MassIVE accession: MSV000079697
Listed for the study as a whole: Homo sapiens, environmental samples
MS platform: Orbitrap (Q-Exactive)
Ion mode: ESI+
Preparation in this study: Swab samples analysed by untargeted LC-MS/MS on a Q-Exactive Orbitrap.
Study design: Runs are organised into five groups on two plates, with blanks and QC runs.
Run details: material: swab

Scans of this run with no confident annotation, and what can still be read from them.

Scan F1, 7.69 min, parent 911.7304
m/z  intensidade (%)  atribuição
81.070  20  C6H9+
95.086  18  C7H11+
109.101  15  C8H13+
207.099  20  C10H16NaO3+
335.219  13  C18H32NaO4+
461.361  11  C27H50NaO4+
487.376  10  C29H52NaO4+
527.370  13  C31H52NaO5+
597.483  12
781.594  100  C47H82NaO7+
782.598  65
783.602  12
809.627  14  C49H86NaO7+
823.642  30  C50H88NaO7+ (C5H12O lost)
824.643  20
893.717  33
894.725  24
911.729  77  C55H100NaO8+ precursor
Which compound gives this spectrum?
Tentative composition C55H100NaO8+.

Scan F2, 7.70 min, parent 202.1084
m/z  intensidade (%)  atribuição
80.038  4
93.046  4
107.062  2
120.056  15  C6H6N3+ (C4H6N2 lost)
121.065  5
122.073  5
124.087  13  C6H10N3+ (C4H2N2 lost)
134.071  8  C7H8N3+ (C3H4N2 lost)
135.068  4
136.089  5
142.161  4
161.082  100  C8H9N4+ (C2H3N lost)
162.089  10
162.103  2
163.098  8  C8H11N4+ (C2HN lost)
175.100  4
179.093  17
202.109  28  C10H12N5+ precursor
Identity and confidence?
Tentative composition C10H12N5+. This scan alone may not settle the call. (p = 0.84)

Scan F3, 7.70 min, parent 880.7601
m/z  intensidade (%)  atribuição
79.055  26  C6H7+
81.070  74  C6H9+
83.086  49  C6H11+
89.060  42
93.070  26  C7H9+
95.016  36
95.086  100  C7H11+
109.101  52  C8H13+
121.102  27  C9H13+
133.086  26
147.047  42
313.273  25  C19H37O3+
549.487  76  C35H65O4+
550.504  25
551.500  38
573.486  64
577.521  28  C37H69O4+
589.481  38
Identity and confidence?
Ion C53H102NO8+, likely [M+NH4]+ of C53H98O8; structure open. (p = 0.84)

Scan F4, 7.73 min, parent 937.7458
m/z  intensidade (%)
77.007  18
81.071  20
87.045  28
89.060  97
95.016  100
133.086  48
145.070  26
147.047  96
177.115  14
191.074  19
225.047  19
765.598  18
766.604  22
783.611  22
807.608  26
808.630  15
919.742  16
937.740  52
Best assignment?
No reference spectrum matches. Formula: undetermined. Small ions: 89.060 C4H9O2+, 87.045 C4H7O2+.

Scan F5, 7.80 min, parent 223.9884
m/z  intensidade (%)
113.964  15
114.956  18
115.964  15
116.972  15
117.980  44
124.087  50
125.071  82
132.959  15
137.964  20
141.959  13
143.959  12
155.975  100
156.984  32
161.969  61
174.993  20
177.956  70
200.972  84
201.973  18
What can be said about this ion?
Reads as inorganic or metal-containing ion. (p = 0.80)

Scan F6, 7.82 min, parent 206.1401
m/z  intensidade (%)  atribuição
83.061  9  C4H7N2+
84.960  17
107.061  49  C6H7N2+ (C4H9N3 lost)
113.964  5
115.964  100
116.973  4
124.087  31  C6H10N3+ (C4H6N2 lost)
125.071  6
133.975  35
143.997  8
148.087  62  C8H10N3+ (C2H6N2 lost)
149.071  16
149.091  5
165.113  69  C8H13N4+ (C2H3N lost)
165.991  9
166.097  14
184.001  17
206.140  5  C10H16N5+ precursor
Best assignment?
Ion formula C10H16N5+; adduct and structure open. (p = 0.90)

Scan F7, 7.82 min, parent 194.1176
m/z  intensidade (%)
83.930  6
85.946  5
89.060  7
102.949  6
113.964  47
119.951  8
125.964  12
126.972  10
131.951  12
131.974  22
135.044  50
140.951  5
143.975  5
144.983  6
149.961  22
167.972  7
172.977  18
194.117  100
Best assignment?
Tentative composition C11H16NO2+.

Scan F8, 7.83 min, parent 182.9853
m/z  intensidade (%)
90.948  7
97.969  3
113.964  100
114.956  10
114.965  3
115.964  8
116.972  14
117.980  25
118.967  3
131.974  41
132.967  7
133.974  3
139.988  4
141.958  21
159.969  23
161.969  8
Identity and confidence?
Reads as inorganic or metal-containing ion. (p = 0.80)

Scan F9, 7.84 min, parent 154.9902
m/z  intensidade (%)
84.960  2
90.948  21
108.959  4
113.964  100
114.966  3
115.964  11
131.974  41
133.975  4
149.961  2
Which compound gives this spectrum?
Reads as inorganic or metal-containing ion. (p = 0.80)

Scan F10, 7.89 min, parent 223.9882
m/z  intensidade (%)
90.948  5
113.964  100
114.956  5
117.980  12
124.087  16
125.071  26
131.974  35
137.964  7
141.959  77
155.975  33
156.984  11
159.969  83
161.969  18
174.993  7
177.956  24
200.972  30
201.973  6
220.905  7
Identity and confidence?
Reads as inorganic or metal-containing ion. (p = 0.80)

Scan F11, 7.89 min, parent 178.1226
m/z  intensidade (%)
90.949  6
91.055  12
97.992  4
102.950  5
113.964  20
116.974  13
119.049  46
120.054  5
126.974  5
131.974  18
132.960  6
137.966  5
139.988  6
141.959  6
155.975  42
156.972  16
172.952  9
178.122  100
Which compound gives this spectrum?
Tentative composition C11H16NO+.

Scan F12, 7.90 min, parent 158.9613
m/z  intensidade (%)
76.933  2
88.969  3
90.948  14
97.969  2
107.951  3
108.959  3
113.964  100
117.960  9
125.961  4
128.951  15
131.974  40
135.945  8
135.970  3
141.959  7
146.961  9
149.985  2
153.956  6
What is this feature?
Reads as inorganic or metal-containing ion. (p = 0.80)

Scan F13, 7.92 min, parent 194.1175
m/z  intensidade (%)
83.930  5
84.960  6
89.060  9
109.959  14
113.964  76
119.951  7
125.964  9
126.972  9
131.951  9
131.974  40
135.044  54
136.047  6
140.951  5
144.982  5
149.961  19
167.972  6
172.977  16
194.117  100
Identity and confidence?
Tentative composition C11H16NO2+. Much of the strong signal is not assigned to this ion.

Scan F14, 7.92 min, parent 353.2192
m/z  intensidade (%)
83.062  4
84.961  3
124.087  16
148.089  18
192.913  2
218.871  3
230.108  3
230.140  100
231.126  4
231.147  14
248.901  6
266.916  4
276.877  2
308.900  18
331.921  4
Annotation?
Reads as magnesium adduct ion (MgC13H35N3O4S+). (p = 0.71)

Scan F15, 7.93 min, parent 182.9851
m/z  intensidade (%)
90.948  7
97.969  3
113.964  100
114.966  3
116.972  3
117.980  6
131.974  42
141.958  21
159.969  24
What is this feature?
Reads as inorganic or metal-containing ion. (p = 0.80)
